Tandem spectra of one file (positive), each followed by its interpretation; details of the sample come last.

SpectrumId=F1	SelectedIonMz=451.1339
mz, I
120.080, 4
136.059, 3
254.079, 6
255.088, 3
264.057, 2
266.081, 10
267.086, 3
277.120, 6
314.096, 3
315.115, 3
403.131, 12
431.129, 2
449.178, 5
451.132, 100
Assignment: Mass differences fit HF to 431.129, CH4S to 403.131. Formula: undetermined. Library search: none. Observed at 484 s.

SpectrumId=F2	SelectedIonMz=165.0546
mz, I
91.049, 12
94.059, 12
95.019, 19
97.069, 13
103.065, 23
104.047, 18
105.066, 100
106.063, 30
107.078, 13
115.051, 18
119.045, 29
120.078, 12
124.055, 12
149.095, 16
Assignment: Tentative composition C9H9O3+. The call may need more than this one scan. Some main peaks are unassigned, so the spectrum may be mixed. Observed at 482 s.

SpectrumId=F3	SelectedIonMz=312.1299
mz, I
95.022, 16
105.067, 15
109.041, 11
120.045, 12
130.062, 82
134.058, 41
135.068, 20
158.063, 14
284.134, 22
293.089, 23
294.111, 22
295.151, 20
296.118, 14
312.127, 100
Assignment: Mass differences fit CO to 284.134. Formula: undetermined. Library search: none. Observed at 473 s.

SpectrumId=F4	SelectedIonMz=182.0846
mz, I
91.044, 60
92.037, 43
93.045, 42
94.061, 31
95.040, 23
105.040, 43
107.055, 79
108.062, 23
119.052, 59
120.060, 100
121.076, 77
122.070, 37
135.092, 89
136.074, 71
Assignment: Formula: undetermined. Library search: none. Observed at 478 s.

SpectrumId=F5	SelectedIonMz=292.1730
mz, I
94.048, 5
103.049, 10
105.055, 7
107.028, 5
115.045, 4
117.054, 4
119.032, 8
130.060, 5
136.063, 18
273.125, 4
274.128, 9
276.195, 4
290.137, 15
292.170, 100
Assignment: Low-mass fragments fit 117.054 C5H9O3+. Formula: undetermined. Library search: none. Observed at 485 s.

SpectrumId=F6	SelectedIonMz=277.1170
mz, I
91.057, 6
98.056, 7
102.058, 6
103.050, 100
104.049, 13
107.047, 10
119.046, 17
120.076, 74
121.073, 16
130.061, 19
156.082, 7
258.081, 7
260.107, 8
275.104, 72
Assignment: Low-mass fragments fit 103.050 C3H7N2O2+. Formula: undetermined. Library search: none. Observed at 476 s.

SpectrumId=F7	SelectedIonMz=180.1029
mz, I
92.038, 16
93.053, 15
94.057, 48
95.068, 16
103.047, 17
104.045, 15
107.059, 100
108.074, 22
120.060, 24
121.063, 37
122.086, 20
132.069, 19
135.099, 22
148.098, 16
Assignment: Formula: undetermined. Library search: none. Observed at 470 s.

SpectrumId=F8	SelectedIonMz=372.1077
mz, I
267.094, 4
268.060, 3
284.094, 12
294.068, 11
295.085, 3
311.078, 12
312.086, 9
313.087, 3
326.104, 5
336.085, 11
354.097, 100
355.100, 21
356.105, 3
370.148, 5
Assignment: C19H18NO7+; most likely C19H17NO7 as [M+H]+. No structure assigned. Observed at 489 s.
Peak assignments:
284.094 C16H14NO4+ (loss of C3H4O3)
312.086 C17H14NO5+ (loss of C2H4O2)
326.104 C18H16NO5+ (loss of CH2O2)
336.085 C19H14NO5+ (loss of 2 H2O)
354.097 C19H16NO6+ (loss of H2O)

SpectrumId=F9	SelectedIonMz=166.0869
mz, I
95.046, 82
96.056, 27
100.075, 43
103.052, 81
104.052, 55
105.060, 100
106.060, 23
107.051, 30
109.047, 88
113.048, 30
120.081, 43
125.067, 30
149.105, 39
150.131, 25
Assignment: C9H12NO2+; most likely C9H11NO2 as [M+H]+. No structure assigned. Some main peaks are unassigned, so the spectrum may be mixed. Observed at 464 s.

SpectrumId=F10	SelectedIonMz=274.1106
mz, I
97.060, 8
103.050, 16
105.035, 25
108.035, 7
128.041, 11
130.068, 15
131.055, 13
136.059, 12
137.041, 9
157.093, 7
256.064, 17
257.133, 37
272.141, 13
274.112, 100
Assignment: Formula: undetermined. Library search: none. Observed at 471 s.

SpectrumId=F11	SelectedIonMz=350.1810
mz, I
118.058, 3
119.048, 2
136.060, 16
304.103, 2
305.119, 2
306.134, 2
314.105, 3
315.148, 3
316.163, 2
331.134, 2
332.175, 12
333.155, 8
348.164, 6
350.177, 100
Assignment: Mass differences fit NH3 to 333.155. Formula: undetermined. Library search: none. Observed at 490 s.

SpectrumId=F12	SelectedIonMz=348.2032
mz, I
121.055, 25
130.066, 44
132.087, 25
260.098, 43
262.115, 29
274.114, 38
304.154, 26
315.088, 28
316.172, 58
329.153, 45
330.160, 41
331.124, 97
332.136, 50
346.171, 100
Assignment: Low-mass fragments fit 130.066 C9H8N+. Formula: undetermined. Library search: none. Observed at 488 s.

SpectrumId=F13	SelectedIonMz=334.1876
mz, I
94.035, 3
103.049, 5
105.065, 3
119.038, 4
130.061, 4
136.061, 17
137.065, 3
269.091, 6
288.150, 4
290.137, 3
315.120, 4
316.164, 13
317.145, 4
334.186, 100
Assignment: Low-mass fragments fit 105.065 C3H9N2O2+, 103.049 C3H7N2O2+. Formula: undetermined. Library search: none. Observed at 466 s.

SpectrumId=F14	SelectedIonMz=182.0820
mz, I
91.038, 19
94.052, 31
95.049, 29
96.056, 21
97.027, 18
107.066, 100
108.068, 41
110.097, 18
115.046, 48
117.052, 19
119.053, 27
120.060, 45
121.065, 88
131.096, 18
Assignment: C9H12NO3+; most likely C9H11NO3 as [M+H]+. No structure assigned. Some main peaks are unassigned, so the spectrum may be mixed. Observed at 475 s.

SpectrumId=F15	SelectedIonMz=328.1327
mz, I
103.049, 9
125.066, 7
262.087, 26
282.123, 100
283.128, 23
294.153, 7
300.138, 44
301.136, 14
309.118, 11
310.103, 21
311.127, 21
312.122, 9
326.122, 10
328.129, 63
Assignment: Mass differences fit CO to 300.138. Formula: undetermined. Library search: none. Observed at 487 s.

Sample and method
Source: Niallia circulans
Acquired on: micrOTOF-Q II
Preparation in this study: Cultivation in A1 liquid medium, ethyl acetate extraction, LC-MS on micrOTOF-Q II.
Run details: extract: ethyl acetate; material: culture extract; medium: A1 liquid medium
Dataset: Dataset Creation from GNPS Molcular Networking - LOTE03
Keywords: Marine, Bacteria
Accession: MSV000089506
